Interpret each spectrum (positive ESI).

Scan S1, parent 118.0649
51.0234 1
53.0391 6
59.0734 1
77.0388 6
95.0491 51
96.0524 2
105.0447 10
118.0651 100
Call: Best ion formula, uncertain: C8H8N+. Observed at 4.0 min.

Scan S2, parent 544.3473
59.0496 100 C3H7O+
71.0494 21 C4H7O+
81.0700 25 C6H9+
83.0492 21 C5H7O+
85.0648 15 C5H9O+
93.0698 35 C7H9+
95.0491 16 C6H7O+
95.0855 21 C7H11+
97.0648 16 C6H9O+
99.0441 33 C5H7O2+
99.0805 18 C6H11O+
105.0697 12 C8H9+
107.0855 37 C8H11+
109.0648 20 C7H9O+
109.1012 23 C8H13+
111.0803 13 C7H11O+
119.0854 15 C9H11+
121.1010 17 C9H13+
123.0805 21 C8H11O+
125.0961 44 C8H13O+
127.0753 14 C7H11O2+
127.1117 23 C8H15O+
131.0855 13 C10H11+
133.1010 19 C10H13+
135.0805 18 C9H11O+
137.0962 13 C9H13O+
143.1068 16 C8H15O2+
147.1167 15 C11H15+
149.0965 18 C10H13O+
151.1117 19 C10H15O+
153.0910 16 C9H13O2+
155.1066 15 C9H15O2+
163.1119 12 C11H15O+
165.0910 14 C10H13O2+
167.1069 12 C10H15O2+
183.1012 15 C10H15O3+
Call: Ion C28H50NO9+, likely [M+NH4]+ of C28H46O9; structure open. Observed at 4.0 min.

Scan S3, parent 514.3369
59.0496 31 C3H7O+
71.0495 37 C4H7O+
81.0700 45 C6H9+
85.0648 38 C5H9O+
93.0698 51 C7H9+
95.0492 30 C6H7O+
95.0855 62 C7H11+
99.0439 58 C5H7O2+
99.0804 24 C6H11O+
105.0334 27 C7H5O+
105.0700 24 C8H9+
107.0854 66 C8H11+
109.0648 38 C7H9O+
109.1012 45 C8H13+
111.0804 30 C7H11O+
119.0856 41 C9H11+
121.1012 33 C9H13+
123.0803 45 C8H11O+
125.0960 100 C8H13O+
127.1115 31 C8H15O+
133.1011 28 C10H13+
135.0804 30 C9H11O+
137.0961 73 C9H13O+
143.1068 28 C8H15O2+
147.1166 32 C11H15+
149.0599 28 C9H9O2+
149.0961 33 C10H13O+
151.1117 30 C10H15O+
153.0910 32 C9H13O2+
155.1068 46 C9H15O2+
163.1119 36 C11H15O+
165.0908 24 C10H13O2+
165.1272 30 C11H17O+
209.1535 28 C13H21O2+
379.2868 24 C26H37NO+•
461.3287 56
Call: Best ion formula, uncertain: C27H48NO8+. Observed at 4.0 min.

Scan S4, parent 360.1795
55.0548 2
60.0448 24 C2H6NO+
67.0546 2
81.0702 4
83.0856 2
88.0394 6 C3H6NO2+
93.0699 5 C7H9+
95.0855 15 C7H11+
97.1012 7 C7H13+
99.0804 4 C6H11O+
105.0334 16 C7H5O+
106.0499 47 C3H8NO3+
107.0857 4
109.1012 6 C8H13+
119.0859 2
121.1012 4 C9H13+
125.0961 13 C8H13O+
135.0805 4 C9H11O+
141.0910 7 C8H13O2+
149.0598 100 C9H9O2+
150.0630 13
153.0912 2
155.1066 5 C9H15O2+
189.1121 4
203.1275 25 C10H19O4+
Call: Best ion formula, uncertain: C20H26NO5+. This scan alone may not settle the call. Observed at 4.0 min.

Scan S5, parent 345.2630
55.0547 12 C4H7+
67.0545 14 C5H7+
69.0701 20 C5H9+
71.0858 10 C5H11+
79.0543 11 C6H7+
81.0699 25 C6H9+
83.0856 17 C6H11+
85.1012 20 C6H13+
89.0597 34
93.0698 17 C7H9+
95.0855 40 C7H11+
97.1012 31 C7H13+
99.0804 15 C6H11O+
105.0335 35 C7H5O+
107.0855 27 C8H11+
109.1012 19 C8H13+
113.0960 31 C7H13O+
121.1010 29 C9H13+
125.0960 46 C8H13O+
133.0859 21
135.0805 10 C9H11O+
135.1167 12 C10H15+
139.1116 21 C9H15O+
147.1168 15 C11H15+
149.0597 100 C9H9O2+
149.0959 15 C10H13O+
150.0631 11
153.0909 10 C9H13O2+
157.1224 12 C9H17O2+
163.0754 37 C10H11O2+
165.1274 14 C11H17O+
185.1173 16 C10H17O3+
193.1221 20
203.1276 37 C10H19O4+
277.2156 29 C18H29O2+
309.2414 14 C19H33O3+
Call: Tentatively the lipid FA 18:1;O3 methyl ester (C19H36O5, [M+H]+). Observed at 4.1 min.

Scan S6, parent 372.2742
55.0183 6 C3H3O+
55.0547 5 C4H7+
57.0703 7 C4H9+
67.0545 3
69.0702 3
71.0494 3
73.0286 9 C3H5O2+
81.0700 5 C6H9+
83.0856 7 C6H11+
85.0648 3
89.0597 24
91.0542 16 C7H7+
93.0699 100 C7H9+
94.0732 3
95.0491 7 C6H7O+
95.0855 4 C7H11+
97.1011 6 C7H13+
99.0804 2
107.0854 7 C8H11+
109.1011 3
111.0804 28 C7H11O+
125.0961 10 C8H13O+
127.1116 3
133.0859 15
143.1067 5 C8H15O2+
177.1124 3
189.1119 2
327.2009 3
Call: Ion C20H38NO5+, likely [M+NH4]+ of C20H34O5; structure open. Observed at 4.1 min.

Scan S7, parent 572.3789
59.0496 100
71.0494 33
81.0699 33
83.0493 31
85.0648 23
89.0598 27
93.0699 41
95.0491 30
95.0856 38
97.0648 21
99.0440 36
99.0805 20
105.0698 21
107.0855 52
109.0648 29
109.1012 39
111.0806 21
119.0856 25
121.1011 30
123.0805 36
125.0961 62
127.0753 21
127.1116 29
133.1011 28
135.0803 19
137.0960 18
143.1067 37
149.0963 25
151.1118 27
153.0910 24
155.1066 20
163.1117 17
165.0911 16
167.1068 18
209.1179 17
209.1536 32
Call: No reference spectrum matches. Candidate ion formulas, none certain: C30H54NO9+ 0.76. If C30H54NO9+: assigned ions: 209.1536 C13H21O2+, 209.1179 C12H17O3+, 167.1068 C10H15O2+, 165.0911 C10H13O2+, 163.1117 C11H15O+, 155.1066 C9H15O2+, 153.0910 C9H13O2+, 151.1118 C10H15O+, 149.0963 C10H13O+, 143.1067 C8H15O2+, 137.0960 C9H13O+, 135.0803 C9H11O+, 133.1011 C10H13+, 127.1116 C8H15O+, 127.0753 C7H11O2+, 125.0961 C8H13O+, 123.0805 C8H11O+, 121.1011 C9H13+, 119.0856 C9H11+, 111.0806 C7H11O+, 109.1012 C8H13+, 109.0648 C7H9O+, 107.0855 C8H11+, 105.0698 C8H9+, 99.0805 C6H11O+, 99.0440 C5H7O2+, 97.0648 C6H9O+, 95.0856 C7H11+, 95.0491 C6H7O+, 93.0699 C7H9+, 89.0598 C4H9O2+, 85.0648 C5H9O+, 83.0493 C5H7O+, 81.0699 C6H9+, 71.0494 C4H7O+, 59.0496 C3H7O+. Observed at 4.1 min.

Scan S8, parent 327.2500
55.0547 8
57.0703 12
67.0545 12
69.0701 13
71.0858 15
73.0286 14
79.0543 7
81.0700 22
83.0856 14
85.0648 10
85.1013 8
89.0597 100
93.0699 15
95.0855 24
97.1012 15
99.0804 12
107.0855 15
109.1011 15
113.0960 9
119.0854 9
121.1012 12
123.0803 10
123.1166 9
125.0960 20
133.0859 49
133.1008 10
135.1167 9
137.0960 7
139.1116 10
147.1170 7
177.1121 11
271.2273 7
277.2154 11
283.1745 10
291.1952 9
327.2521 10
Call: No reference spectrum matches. No confident formula. Low-mass fragments fit 133.0859 C6H13O3+, 123.1166 C9H15+, 121.1012 C9H13+, 119.0854 C9H11+, 113.0960 C7H13O+, 109.1011 C8H13+, 107.0855 C8H11+, 99.0804 C6H11O+, 97.1012 C7H13+, 95.0855 C7H11+, 93.0699 C7H9+, 89.0597 C4H9O2+, 85.1013 C6H13+, 85.0648 C5H9O+, 83.0856 C6H11+, 81.0700 C6H9+, 79.0543 C6H7+, 73.0286 C3H5O2+, 71.0858 C5H11+, 69.0701 C5H9+, 67.0545 C5H7+, 57.0703 C4H9+, 55.0547 C4H7+. Commonly read as 133.0859 (polyethylene glycol unit), 89.0597 (polyethylene glycol unit), though other structures fit. Observed at 4.1 min.

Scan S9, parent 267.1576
55.0547 12 C4H7+
67.0545 16 C5H7+
69.0702 22 C5H9+
71.0858 24 C5H11+
73.0286 92 C3H5O2+
81.0700 32 C6H9+
83.0856 14 C6H11+
89.0597 100
93.0698 16 C7H9+
95.0855 32 C7H11+
99.0440 19 C5H7O2+
99.0804 24 C6H11O+
105.0697 11 C8H9+
107.0854 24 C8H11+
109.0647 13 C7H9O+
109.1011 17 C8H13+
111.0805 12 C7H11O+
119.0855 19 C9H11+
121.1012 21 C9H13+
123.0805 16 C8H11O+
125.0961 16 C8H13O+
133.0858 48
133.1009 22 C10H13+
135.1166 14 C10H15+
137.0961 11 C9H13O+
147.1168 14 C11H15+
161.1322 13 C12H17+
191.1064 15 C12H15O2+
193.1223 19 C12H17O2+
209.1171 40 C12H17O3+
217.1952 19
235.2057 12
239.1485 14
249.1480 22 C15H21O3+
249.1848 13
267.1572 27 precursor
Call: Best ion formula, uncertain: C15H23O4+. Observed at 4.1 min.

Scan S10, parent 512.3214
59.0496 24 C3H7O+
71.0494 49 C4H7O+
81.0700 26 C6H9+
85.0649 33 C5H9O+
93.0699 46 C7H9+
95.0490 19 C6H7O+
95.0855 33 C7H11+
99.0440 64 C5H7O2+
99.0804 25 C6H11O+
107.0854 52 C8H11+
109.0648 30 C7H9O+
109.1012 100 C8H13+
111.0803 20 C7H11O+
119.0855 22 C9H11+
121.1011 36 C9H13+
123.0804 56 C8H11O+
125.0960 48 C8H13O+
127.0753 23 C7H11O2+
127.1117 66 C8H15O+
133.1011 38 C10H13+
135.0803 24 C9H11O+
137.0962 21 C9H13O+
143.1066 19 C8H15O2+
145.1008 16 C11H13+
147.1171 17 C11H15+
149.0960 20 C10H13O+
149.1325 18 C11H17+
151.1117 63 C10H15O+
153.0909 23 C9H13O2+
155.1068 18 C9H15O2+
165.0909 30 C10H13O2+
173.1323 28 C13H17+
183.1015 24 C10H15O3+
191.1429 29 C13H19O+
209.1536 84 C13H21O2+
227.1640 21 C13H23O3+
Call: Best ion formula, uncertain: C27H46NO8+. This ion alone may not settle the call. Observed at 4.1 min.

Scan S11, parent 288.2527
55.0547 23 C4H7+
57.0703 20 C4H9+
67.0546 39 C5H7+
69.0702 53 C5H9+
71.0494 19 C4H7O+
71.0858 14 C5H11+
81.0700 79 C6H9+
83.0856 36 C6H11+
91.0543 12 C7H7+
93.0698 17 C7H9+
95.0855 100 C7H11+
97.1012 43 C7H13+
99.0441 15 C5H7O2+
99.0805 11 C6H11O+
105.0698 14 C8H9+
107.0854 20 C8H11+
109.1012 61 C8H13+
111.1168 24 C8H15+
119.0855 26 C9H11+
121.1011 33 C9H13+
123.0805 10 C8H11O+
123.1167 30 C9H15+
133.1012 35 C10H13+
135.1168 19 C10H15+
137.0960 20 C9H13O+
137.1324 23 C10H17+
147.1169 28 C11H15+
151.1118 13 C10H15O+
161.1326 15
193.1955 12 C14H25+
203.1795 74 C15H23+
211.2056 90 C14H27O+
217.1954 25 C16H25+
221.1901 40 C15H25O+
235.2053 25 C16H27O+
239.2005 19 C15H27O2+
Call: Ion C16H34NO3+, likely [M+NH4]+ of C16H30O3; structure open. Observed at 4.1 min.

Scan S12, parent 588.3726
55.0547 6 C4H7+
59.0496 100 C3H7O+
67.0546 4 C5H7+
69.0338 4
71.0494 11 C4H7O+
79.0545 5 C6H7+
81.0700 9 C6H9+
83.0493 10 C5H7O+
83.0857 3
85.0648 9 C5H9O+
91.0544 5 C7H7+
93.0699 10 C7H9+
95.0491 8 C6H7O+
95.0856 7 C7H11+
97.0649 6 C6H9O+
97.1012 7 C7H13+
99.0441 9 C5H7O2+
101.0597 4 C5H9O2+
105.0698 4 C8H9+
107.0855 18 C8H11+
109.0648 9 C7H9O+
109.1012 5 C8H13+
111.0803 5 C7H11O+
119.0854 4 C9H11+
121.1011 5 C9H13+
123.0805 6 C8H11O+
125.0961 21 C8H13O+
131.0857 6 C10H11+
133.1012 4 C10H13+
135.0805 6 C9H11O+
137.0960 3
143.1066 12 C8H15O2+
149.0961 5 C10H13O+
151.1119 4
153.0910 4
447.3472 5 C28H47O4+
Call: Ion C30H54NO10+, likely [M+NH4]+ of C30H50O10; structure open. Observed at 4.1 min.

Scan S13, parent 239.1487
55.0548 4 C4H7+
57.0703 3
59.0495 6 C3H7O+
67.0545 6 C5H7+
69.0702 8 C5H9+
71.0494 3
71.0857 4
73.0287 13 C3H5O2+
81.0700 12 C6H9+
83.0856 4 C6H11+
89.0597 100 C4H9O2+
93.0699 4
95.0855 13 C7H11+
97.1012 4 C7H13+
99.0806 3
105.0335 19 C7H5O+
107.0701 3
107.0855 3
109.1011 8 C8H13+
111.0805 3
119.0855 4
121.1013 4
123.0805 3
123.1167 4 C9H15+
133.0859 39 C6H13O3+
133.1005 5
151.0965 4 C6H15O4+
153.0908 6 C9H13O2+
163.0753 11
177.1126 4
195.1228 9 C8H19O5+
196.1215 5
203.1795 6
211.2054 7
221.1894 4
239.1473 6 precursor
Call: [M+H]+ of C10H22O6; probably pentaethylene glycol, OCCOCCOCCOCCOCCO or a near isomer. Observed at 4.1 min.
Chance of each structure for C10H22O6 [M+H]+: pentaethylene glycol, OCCOCCOCCOCCOCCO: 0.38; not listed: 0.62

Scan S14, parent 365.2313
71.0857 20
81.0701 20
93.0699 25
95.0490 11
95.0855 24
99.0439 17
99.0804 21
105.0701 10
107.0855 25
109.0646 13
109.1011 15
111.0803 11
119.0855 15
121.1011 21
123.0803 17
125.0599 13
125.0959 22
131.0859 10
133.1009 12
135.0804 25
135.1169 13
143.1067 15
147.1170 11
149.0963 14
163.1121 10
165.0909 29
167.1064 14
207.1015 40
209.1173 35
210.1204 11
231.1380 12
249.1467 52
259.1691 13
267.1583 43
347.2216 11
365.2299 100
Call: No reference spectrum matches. No confident formula. Mass differences fit H2O to 347.2216. Low-mass fragments fit 163.1121 C11H15O+, 149.0963 C10H13O+, 147.1170 C11H15+, 143.1067 C8H15O2+, 135.1169 C10H15+, 135.0804 C9H11O+, 133.1009 C10H13+, 131.0859 C10H11+, 125.0599 C7H9O2+, 121.1011 C9H13+, 119.0855 C9H11+, 109.1011 C8H13+, 107.0855 C8H11+, 105.0701 C8H9+, 99.0804 C6H11O+, 95.0855 C7H11+, 93.0699 C7H9+, 81.0701 C6H9+, 71.0857 C5H11+. Observed at 4.2 min.

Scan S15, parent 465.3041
67.0545 20 C5H7+
69.0702 28 C5H9+
81.0700 71 C6H9+
83.0856 32 C6H11+
93.0699 32 C7H9+
95.0855 86 C7H11+
99.0440 15 C5H7O2+
105.0699 24 C8H9+
107.0855 53 C8H11+
109.1012 72 C8H13+
119.0856 28 C9H11+
121.1011 47 C9H13+
123.1167 29 C9H15+
125.0961 13 C8H13O+
133.1010 38 C10H13+
135.1167 43 C10H15+
145.1011 19 C11H13+
147.1168 47 C11H15+
149.1324 32 C11H17+
159.1169 20 C12H15+
161.1325 37 C12H17+
163.1482 14 C12H19+
173.1323 15 C13H17+
175.1481 26 C13H19+
187.1481 13 C14H19+
189.1637 36 C14H21+
201.1270 14 C14H17O+
201.1633 26 C15H21+
203.1794 46 C15H23+
215.1796 67 C16H23+
217.1954 14 C16H25+
229.1950 16 C17H25+
243.2106 23 C18H27+
257.2261 17 C19H29+
367.3358 16 C27H43+
465.3028 100 precursor
Call: Ion C27H45O4S+, likely [M+H-2H2O]+ of C27H48O6S; structure open. Observed at 4.2 min.
Chance of each structure: CC(CCCC(C)C1CCC2C3C(O)CC4CC(O)CCC4(C)C3CCC12C)COS(=O)(=O)O as [M+H-2H2O]+ (in silico): 0.10; CC(C)=CCCC(C)C1CCC2C3CC=C4CC(OS(=O)(=O)O)CCC4(C)C3CCC12C as [M+H]+: 0.07; CC(C)C(CCC(C)C1CCC2C3C(O)CC4CC(O)CCC4(C)C3CCC12C)OS(=O)(=O)O as [M+H-2H2O]+: 0.05; not listed: 0.78

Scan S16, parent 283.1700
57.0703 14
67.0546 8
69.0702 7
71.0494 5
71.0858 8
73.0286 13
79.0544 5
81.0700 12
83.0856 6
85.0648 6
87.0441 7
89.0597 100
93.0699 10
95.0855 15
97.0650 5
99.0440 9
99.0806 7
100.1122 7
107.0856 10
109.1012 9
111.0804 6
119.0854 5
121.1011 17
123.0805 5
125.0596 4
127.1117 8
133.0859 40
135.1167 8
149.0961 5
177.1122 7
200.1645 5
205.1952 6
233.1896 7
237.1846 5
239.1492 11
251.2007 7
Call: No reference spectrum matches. No confident formula. Low-mass fragments fit 149.0961 C10H13O+, 135.1167 C10H15+, 133.0859 C6H13O3+, 123.0805 C8H11O+, 121.1011 C9H13+, 119.0854 C9H11+, 111.0804 C7H11O+, 109.1012 C8H13+, 107.0856 C8H11+, 100.1122 C6H14N+, 99.0806 C6H11O+, 99.0440 C5H7O2+, 97.0650 C6H9O+, 95.0855 C7H11+, 93.0699 C7H9+, 89.0597 C4H9O2+, 87.0441 C4H7O2+, 85.0648 C5H9O+, 83.0856 C6H11+, 81.0700 C6H9+, 79.0544 C6H7+, 73.0286 C3H5O2+, 71.0858 C5H11+, 71.0494 C4H7O+, 69.0702 C5H9+, 67.0546 C5H7+, 57.0703 C4H9+. Commonly read as 133.0859 (polyethylene glycol unit), 89.0597 (polyethylene glycol unit), though other structures fit. Observed at 4.2 min.

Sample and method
Source given for the study: environmental samples
MS platform: Q Exactive
Preparation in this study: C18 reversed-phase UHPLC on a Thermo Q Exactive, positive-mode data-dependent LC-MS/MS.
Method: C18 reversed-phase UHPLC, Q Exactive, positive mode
Data set: EMP 500 Metabolomics
Keywords: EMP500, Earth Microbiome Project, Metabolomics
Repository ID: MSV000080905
